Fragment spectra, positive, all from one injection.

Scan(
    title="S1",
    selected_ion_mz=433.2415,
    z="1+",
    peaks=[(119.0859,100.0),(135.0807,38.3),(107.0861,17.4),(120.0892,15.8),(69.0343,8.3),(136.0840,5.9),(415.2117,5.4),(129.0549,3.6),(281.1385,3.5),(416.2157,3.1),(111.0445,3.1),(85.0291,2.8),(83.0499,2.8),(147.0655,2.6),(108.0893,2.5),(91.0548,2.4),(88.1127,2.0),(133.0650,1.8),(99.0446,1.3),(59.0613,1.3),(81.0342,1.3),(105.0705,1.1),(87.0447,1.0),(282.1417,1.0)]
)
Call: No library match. Candidate ion formulas, none certain: C22H33N4O5+, score 0.09. By mass alone: 119.0859 C9H11+, 107.0861 C8H11+. RT = 2.0 min

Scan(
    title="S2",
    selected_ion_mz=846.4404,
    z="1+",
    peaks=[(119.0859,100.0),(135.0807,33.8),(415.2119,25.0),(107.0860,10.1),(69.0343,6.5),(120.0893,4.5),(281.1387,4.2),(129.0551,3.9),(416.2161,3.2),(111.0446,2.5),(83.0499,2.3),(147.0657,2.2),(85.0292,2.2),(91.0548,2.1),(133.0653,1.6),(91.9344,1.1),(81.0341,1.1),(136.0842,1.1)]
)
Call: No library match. No formula scored well. By mass alone: 119.0859 C9H11+, 107.0860 C8H11+. RT = 2.0 min

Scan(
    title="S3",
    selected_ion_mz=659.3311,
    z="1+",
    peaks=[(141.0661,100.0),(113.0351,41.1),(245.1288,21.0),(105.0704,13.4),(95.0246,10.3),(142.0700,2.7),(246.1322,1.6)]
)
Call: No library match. No formula scored well. By mass alone: 141.0661 C6H9N2O2+, 105.0704 C8H9+. RT = 2.0 min

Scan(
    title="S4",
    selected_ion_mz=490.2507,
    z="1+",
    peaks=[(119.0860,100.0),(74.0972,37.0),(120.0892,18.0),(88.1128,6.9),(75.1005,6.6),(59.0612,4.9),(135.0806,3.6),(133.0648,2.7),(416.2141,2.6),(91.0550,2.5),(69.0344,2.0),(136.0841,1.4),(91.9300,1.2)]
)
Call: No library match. No formula scored well. By mass alone: 119.0860 C9H11+, 88.1128 C5H14N+, 74.0972 C4H12N+. RT = 2.0 min

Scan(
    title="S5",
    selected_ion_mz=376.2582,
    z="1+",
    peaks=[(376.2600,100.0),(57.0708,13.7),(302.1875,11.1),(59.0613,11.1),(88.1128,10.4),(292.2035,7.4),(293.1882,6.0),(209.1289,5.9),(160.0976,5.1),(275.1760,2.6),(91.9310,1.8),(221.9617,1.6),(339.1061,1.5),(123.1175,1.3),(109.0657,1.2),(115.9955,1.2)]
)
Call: [M+H]+ of C21H33N3O3; a weak lead is CC(C)(C)C(=O)Nc1cc(NC(=O)C(C)(C)C)cc(NC(=O)C(C)(C)C)c1 or something close to it. Class: Benzene and substituted derivatives. RT = 2.0 min.
Candidates for C21H33N3O3 [M+H]+, with the chance of each: CC(C)(C)C(=O)Nc1cc(NC(=O)C(C)(C)C)cc(NC(=O)C(C)(C)C)c1 (0.41); CC(C)(C)C(=O)c1c(N)c(C(=O)C(C)(C)C)c(N)c(C(=O)C(C)(C)C)c1N (0.08); CC(C)(C)C(=O)Nc1cccc(NC(=O)C(C)(C)C)c1NC(=O)C(C)(C)C (0.06); CC(C)CC(=O)Nc1cc(NC(=O)C(C)(C)C)cc(NC(=O)C(C)(C)C)c1 (0.04); CC(C)(C)C(=O)Nc1ccc(NC(=O)C(C)(C)C)c(NC(=O)C(C)(C)C)c1 (0.03); something else (0.38)
Assigned peaks: m/z 57.0708 C4H9+; m/z 59.0613 C2H7N2+; m/z 88.1128 C5H14N+; m/z 109.0657 C7H9O+; m/z 123.1175 C9H15+; m/z 160.0976 C7H14NO3+; m/z 209.1289 C11H17N2O2+ loss of C10H17NO; m/z 275.1760 C16H23N2O2+ loss of C5H11NO; m/z 292.2035 C16H26N3O2+ loss of C5H8O; m/z 293.1882 C16H25N2O3+ loss of C5H9N; m/z 302.1875 C17H24N3O2+ loss of C4H10O; m/z 376.2600 precursor

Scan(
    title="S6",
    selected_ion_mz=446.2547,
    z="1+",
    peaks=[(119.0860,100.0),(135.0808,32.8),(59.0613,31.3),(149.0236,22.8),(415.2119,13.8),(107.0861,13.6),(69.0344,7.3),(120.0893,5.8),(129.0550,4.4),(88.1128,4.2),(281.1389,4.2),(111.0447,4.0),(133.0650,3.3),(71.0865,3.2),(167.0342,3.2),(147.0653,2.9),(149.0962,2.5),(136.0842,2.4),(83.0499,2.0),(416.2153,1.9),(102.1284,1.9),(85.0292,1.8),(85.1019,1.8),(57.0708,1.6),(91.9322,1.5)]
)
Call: C25H36NO6+; most likely C25H32O6 as [M+NH4]+. No structure assigned. A better scan would help confirm this. RT = 2.1 min.
Candidates for C25H32O6 [M+NH4]+, with the chance of each: Cc1ccc(C2OC(C(O)CO)C3OC(c4ccc(C)c(C)c4)OC(C)C3O2)cc1C (0.12); Cc1ccc(C2OC3COC(c4ccc(C(C)C)cc4)OC3C(C(O)CO)O2)cc1C (0.08); Cc1ccc(C2OCC3OC(c4ccc(C(C)C)cc4)OC(C(O)CO)C3O2)cc1C (0.05); something else (0.75)
Assigned peaks: m/z 69.0344 C4H5O+; m/z 107.0861 C8H11+; m/z 111.0447 C6H7O2+; m/z 119.0860 C9H11+; m/z 129.0550 C6H9O3+; m/z 135.0808 C9H11O+; m/z 149.0236 C8H5O3+; m/z 281.1389 C15H21O5+ loss of C10H15NO; m/z 415.2119 C24H31O6+ loss of CH5N

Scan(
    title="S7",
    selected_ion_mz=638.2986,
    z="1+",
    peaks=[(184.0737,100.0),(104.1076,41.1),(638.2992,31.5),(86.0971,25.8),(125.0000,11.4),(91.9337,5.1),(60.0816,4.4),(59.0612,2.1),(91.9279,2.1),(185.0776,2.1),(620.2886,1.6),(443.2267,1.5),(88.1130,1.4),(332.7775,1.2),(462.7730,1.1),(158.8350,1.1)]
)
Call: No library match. No formula scored well. By mass alone: 104.1076 C5H14NO+, 86.0971 C5H12N+. Commonly read as 104.1076 (choline), though other structures fit. RT = 2.1 min

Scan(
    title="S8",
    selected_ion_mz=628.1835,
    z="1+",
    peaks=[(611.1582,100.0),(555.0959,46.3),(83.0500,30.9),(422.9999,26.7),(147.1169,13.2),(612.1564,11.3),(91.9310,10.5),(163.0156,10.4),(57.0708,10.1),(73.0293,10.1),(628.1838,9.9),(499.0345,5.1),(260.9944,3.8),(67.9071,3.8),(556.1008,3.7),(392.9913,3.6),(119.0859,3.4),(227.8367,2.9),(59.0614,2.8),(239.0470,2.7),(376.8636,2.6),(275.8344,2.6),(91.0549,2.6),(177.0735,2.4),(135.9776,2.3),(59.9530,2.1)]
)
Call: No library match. Candidate ion formulas, none certain: C22H34N3O18+, score 0.54. Assuming C22H34N3O18+: assigned ions: 612.1564 C21H30N3O18+, 611.1582 C22H31N2O18+, 555.0959 C18H23N2O18+, 499.0345 C14H15N2O18+, 422.9999 C8H11N2O18+, 147.1169 C11H15+, 83.0500 C5H7O+, 73.0293 C3H5O2+, 57.0708 C4H9+. Mass differences fit NH3 to 611.1582. RT = 2.1 min

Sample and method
Organism or sample type: Homo sapiens
Mass spectrometer: Q-Exactive
Preparation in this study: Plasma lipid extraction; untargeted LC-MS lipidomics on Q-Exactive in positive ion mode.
Method: positive mode LC-MS, Q-Exactive
Clinical group: early-stage lung cancer
Material: plasma
Study: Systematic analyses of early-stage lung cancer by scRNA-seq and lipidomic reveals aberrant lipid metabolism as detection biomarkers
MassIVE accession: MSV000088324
